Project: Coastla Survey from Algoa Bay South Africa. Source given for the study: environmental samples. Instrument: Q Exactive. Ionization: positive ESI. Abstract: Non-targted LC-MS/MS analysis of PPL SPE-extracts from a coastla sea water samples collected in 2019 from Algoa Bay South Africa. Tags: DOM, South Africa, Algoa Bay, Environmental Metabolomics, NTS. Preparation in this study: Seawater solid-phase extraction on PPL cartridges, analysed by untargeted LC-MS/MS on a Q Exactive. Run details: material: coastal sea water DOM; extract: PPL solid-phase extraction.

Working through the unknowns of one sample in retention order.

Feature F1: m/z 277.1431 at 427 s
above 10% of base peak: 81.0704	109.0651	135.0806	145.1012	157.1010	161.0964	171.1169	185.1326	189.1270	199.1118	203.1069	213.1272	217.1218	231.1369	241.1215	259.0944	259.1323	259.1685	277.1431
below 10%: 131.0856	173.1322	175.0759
The ion is C16H21O4+.
Assigned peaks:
  277.1431: precursor
  213.1272: C15H17O+ (loss of CH2O2 + H2O)
  203.1069: C13H15O2+ (loss of C3H6O2)
  199.1118: C14H15O+ (loss of C2H6O3)
  189.1270: C13H17O+ (loss of C3H4O3)
  185.1326: C14H17+ (loss of C2H4O4)
  175.0759: C11H11O2+
  173.1322: C13H17+
  171.1169: C13H15+
  161.0964: C11H13O+
  157.1010: C12H13+
  131.0856: C10H11+
  109.0651: C7H9O+
  81.0704: C6H9+

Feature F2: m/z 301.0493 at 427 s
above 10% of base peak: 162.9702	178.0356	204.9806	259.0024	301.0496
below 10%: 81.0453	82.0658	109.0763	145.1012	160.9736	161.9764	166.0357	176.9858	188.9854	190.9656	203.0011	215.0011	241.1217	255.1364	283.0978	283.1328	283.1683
Neutral losses: C3H6 to 259.0024. Low-mass fragments fit 109.0763 C6H9N2+, 81.0453 C4H5N2+. Tentative formulas, best first: C11H13N2O6S+ 0.25. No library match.

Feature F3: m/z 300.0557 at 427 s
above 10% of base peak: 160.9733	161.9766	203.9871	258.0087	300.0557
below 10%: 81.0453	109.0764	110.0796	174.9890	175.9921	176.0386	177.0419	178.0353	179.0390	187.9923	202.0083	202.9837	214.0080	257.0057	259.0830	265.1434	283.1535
Neutral losses: C3H6 to 258.0087. Low-mass fragments fit 81.0453 C4H5N2+. No formula scored well. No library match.

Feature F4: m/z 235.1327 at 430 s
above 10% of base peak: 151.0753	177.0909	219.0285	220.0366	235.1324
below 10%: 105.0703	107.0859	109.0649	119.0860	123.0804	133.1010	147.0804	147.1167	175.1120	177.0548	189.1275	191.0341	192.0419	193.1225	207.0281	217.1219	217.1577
The ion is C14H19O3+.

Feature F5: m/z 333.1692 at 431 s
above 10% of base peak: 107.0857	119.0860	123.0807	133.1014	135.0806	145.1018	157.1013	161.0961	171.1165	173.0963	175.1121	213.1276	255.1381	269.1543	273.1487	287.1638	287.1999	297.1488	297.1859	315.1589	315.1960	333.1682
Neutral losses: H2O to 315.1589, CH2O2 to 287.1638, C2H4O2 to 273.1487, CH2O2 + H2O to 269.1543. Low-mass fragments fit 157.1013 C12H13+, 123.0807 C8H11O+, 119.0860 C9H11+, 107.0857 C8H11+. No formula scored well. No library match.

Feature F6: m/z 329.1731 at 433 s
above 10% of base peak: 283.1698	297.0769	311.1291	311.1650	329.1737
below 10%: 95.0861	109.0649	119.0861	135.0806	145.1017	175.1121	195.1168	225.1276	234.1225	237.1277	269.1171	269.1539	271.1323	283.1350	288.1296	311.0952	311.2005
The ion is C20H25O4+. This scan alone may not settle the call.
Assigned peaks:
  329.1737: precursor
  311.1650: C20H23O3+ (loss of H2O)
  283.1698: C19H23O2+ (loss of CH2O2)
  269.1539: C18H21O2+ (loss of C2H4O2)
  269.1171: C17H17O3+ (loss of C3H8O)
  237.1277: C17H17O+ (loss of C3H8O3)
  225.1276: C16H17O+
  195.1168: C15H15+
  175.1121: C12H15O+
  119.0861: C9H11+
  109.0649: C7H9O+
  95.0861: C7H11+

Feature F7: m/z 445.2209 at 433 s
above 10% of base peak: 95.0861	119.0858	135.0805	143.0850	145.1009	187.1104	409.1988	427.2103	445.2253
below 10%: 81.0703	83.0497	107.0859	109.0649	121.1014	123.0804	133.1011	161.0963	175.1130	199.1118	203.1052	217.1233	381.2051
Ion formula probably C25H33O7+.
Assigned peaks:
  445.2253: precursor
  217.1233: C14H17O2+
  199.1118: C14H15O+
  175.1130: C12H15O+
  161.0963: C11H13O+
  143.0850: C11H11+
  123.0804: C8H11O+
  121.1014: C9H13+
  119.0858: C9H11+
  109.0649: C7H9O+
  107.0859: C8H11+
  95.0861: C7H11+
  83.0497: C5H7O+
  81.0703: C6H9+

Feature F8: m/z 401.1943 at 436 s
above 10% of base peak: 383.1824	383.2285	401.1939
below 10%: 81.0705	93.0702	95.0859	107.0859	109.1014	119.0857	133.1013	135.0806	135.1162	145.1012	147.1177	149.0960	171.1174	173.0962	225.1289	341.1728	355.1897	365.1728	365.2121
Neutral losses: CH2O2 to 355.1897. Low-mass fragments fit 171.1174 C13H15+, 147.1177 C11H15+, 119.0857 C9H11+, 109.1014 C8H13+, 107.0859 C8H11+, 95.0859 C7H11+, 93.0702 C7H9+, 81.0705 C6H9+. No formula scored well. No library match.

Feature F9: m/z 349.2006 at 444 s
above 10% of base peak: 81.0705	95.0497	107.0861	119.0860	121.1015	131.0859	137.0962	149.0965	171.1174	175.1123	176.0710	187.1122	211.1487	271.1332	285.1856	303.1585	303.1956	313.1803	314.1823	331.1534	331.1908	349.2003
Likely formula C20H28O5 ([M+H]+, ion C20H29O5+).
Assigned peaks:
  349.2003: precursor
  331.1908: C20H27O4+ (loss of H2O)
  313.1803: C20H25O3+ (loss of 2 H2O)
  303.1956: C19H27O3+ (loss of CH2O2)
  285.1856: C19H25O2+ (loss of CH2O2 + H2O)
  271.1332: C17H19O3+ (loss of C3H10O2)
  211.1487: C16H19+
  187.1122: C13H15O+
  175.1123: C12H15O+
  171.1174: C13H15+
  149.0965: C10H13O+
  137.0962: C9H13O+
  131.0859: C10H11+
  121.1015: C9H13+
  119.0860: C9H11+
  107.0861: C8H11+
  95.0497: C6H7O+
  81.0705: C6H9+

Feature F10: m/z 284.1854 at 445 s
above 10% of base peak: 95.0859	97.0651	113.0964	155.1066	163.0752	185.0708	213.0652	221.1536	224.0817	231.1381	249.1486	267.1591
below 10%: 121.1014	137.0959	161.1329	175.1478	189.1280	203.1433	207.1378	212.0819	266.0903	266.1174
Likely formula C15H22O4 ([M+NH4]+, ion C15H26NO4+).
Assigned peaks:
  267.1591: C15H23O4+ (loss of NH3)
  249.1486: C15H21O3+ (loss of H2O + NH3)
  231.1381: C15H19O2+ (loss of 2 H2O + NH3)
  221.1536: C14H21O2+ (loss of CH5NO2)
  207.1378: C13H19O2+ (loss of C2H7NO2)
  203.1433: C14H19O+ (loss of CH7NO3)
  189.1280: C13H17O+ (loss of C2H9NO3)
  175.1478: C13H19+
  161.1329: C12H17+
  155.1066: C9H15O2+
  137.0959: C9H13O+
  121.1014: C9H13+
  113.0964: C7H13O+
  97.0651: C6H9O+
  95.0859: C7H11+

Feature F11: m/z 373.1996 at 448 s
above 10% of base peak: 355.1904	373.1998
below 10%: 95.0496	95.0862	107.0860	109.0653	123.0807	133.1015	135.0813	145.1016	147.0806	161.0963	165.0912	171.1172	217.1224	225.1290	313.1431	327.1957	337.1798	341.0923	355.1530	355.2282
Ion formula probably C22H29O5+.
Assigned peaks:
  373.1998: precursor
  355.1904: C22H27O4+ (loss of H2O)
  337.1798: C22H25O3+ (loss of 2 H2O)
  327.1957: C21H27O3+ (loss of CH2O2)
  313.1431: C19H21O4+ (loss of C3H8O)
  225.1290: C16H17O+
  217.1224: C14H17O2+
  171.1172: C13H15+
  165.0912: C10H13O2+
  161.0963: C11H13O+
  147.0806: C10H11O+
  123.0807: C8H11O+
  109.0653: C7H9O+
  107.0860: C8H11+
  95.0862: C7H11+
  95.0496: C6H7O+

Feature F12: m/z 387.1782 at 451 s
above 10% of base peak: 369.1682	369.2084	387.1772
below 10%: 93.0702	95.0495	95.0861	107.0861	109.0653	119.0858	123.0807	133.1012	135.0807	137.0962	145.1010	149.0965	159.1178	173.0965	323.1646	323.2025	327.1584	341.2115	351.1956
Ion formula probably C20H28NaO6+.
Assigned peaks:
  387.1772: precursor
  369.1682: C20H26NaO5+ (loss of H2O)
  327.1584: C18H24NaO4+ (loss of C2H4O2)
  173.0965: C12H13O+
  159.1178: C12H15+
  149.0965: C10H13O+
  137.0962: C9H13O+
  123.0807: C8H11O+
  119.0858: C9H11+
  109.0653: C7H9O+
  107.0861: C8H11+
  95.0861: C7H11+
  95.0495: C6H7O+
  93.0702: C7H9+

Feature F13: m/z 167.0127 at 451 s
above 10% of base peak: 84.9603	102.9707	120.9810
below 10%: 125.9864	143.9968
Reads as inorganic or metal-containing ion.

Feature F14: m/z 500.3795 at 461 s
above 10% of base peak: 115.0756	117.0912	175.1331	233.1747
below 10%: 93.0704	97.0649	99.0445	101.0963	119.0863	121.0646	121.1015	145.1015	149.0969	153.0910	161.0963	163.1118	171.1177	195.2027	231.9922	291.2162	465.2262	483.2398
[M+NH4]+ of C24H50O9, probably PPG (8), CC(O)COC(C)COC(C)COC(C)COC(C)COC(C)COC(C)COC(C)CO. Class: Organooxygen compounds.
Candidates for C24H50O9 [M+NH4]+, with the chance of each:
  0.72 PPG (8), CC(O)COC(C)COC(C)COC(C)COC(C)COC(C)COC(C)COC(C)CO
  0.05 OCCCOCCCOCCCOCCCOCCCOCCCOCCCOCCCO
  0.04 CC(O)COC(C)COC(C)COC(C)COCC(C)OCC(C)OCC(C)OCC(C)O
  0.19 something else
Assigned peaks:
  233.1747: C12H25O4+
  175.1331: C9H19O3+
  171.1177: C13H15+
  163.1118: C11H15O+
  161.0963: C11H13O+
  153.0910: C9H13O2+
  149.0969: C10H13O+
  121.1015: C9H13+
  121.0646: C8H9O+
  119.0863: C9H11+
  117.0912: C6H13O2+
  115.0756: C6H11O2+
  101.0963: C6H13O+
  99.0445: C5H7O2+
  97.0649: C6H9O+
  93.0704: C7H9+

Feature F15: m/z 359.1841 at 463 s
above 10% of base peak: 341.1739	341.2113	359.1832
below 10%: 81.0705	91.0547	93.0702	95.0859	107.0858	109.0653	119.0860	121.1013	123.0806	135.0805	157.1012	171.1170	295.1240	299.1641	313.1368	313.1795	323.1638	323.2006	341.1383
Neutral losses: H2O to 341.1739, 2 H2O to 323.1638, CH2O2 to 313.1795, C2H4O2 to 299.1641. Low-mass fragments fit 171.1170 C13H15+, 157.1012 C12H13+, 123.0806 C8H11O+, 121.1013 C9H13+, 119.0860 C9H11+, 109.0653 C7H9O+, 107.0858 C8H11+, 95.0859 C7H11+, 93.0702 C7H9+, 91.0547 C7H7+, 81.0705 C6H9+. Often a marker: 91.0547 (benzyl or tropylium); isomers are possible. No formula scored well. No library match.
